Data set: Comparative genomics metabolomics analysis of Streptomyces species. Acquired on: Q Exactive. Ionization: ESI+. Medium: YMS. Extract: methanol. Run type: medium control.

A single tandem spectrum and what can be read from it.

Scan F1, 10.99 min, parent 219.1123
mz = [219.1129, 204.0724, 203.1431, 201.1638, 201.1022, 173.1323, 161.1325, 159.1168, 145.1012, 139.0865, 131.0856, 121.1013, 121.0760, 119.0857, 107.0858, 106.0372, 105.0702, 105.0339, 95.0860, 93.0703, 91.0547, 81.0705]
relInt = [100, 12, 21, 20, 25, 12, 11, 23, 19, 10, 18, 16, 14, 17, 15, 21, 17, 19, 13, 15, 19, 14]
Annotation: Ion formula probably C12H15N2O2+.
Peaks: 81.0705: C6H9+; 91.0547: C7H7+; 93.0703: C7H9+; 95.0860: C7H11+; 105.0339: C7H5O+; 105.0702: C8H9+; 107.0858: C8H11+; 119.0857: C9H11+; 121.0760: C7H9N2+ (C5H6O2 lost); 121.1013: C9H13+ (C3H2N2O2 lost); 131.0856: C10H11+ (C2H4N2O2 lost); 139.0865: C7H11N2O+ (C5H4O lost); 145.1012: C11H13+ (CH2N2O2 lost); 201.1022: C12H13N2O+ (H2O lost); 219.1129: precursor
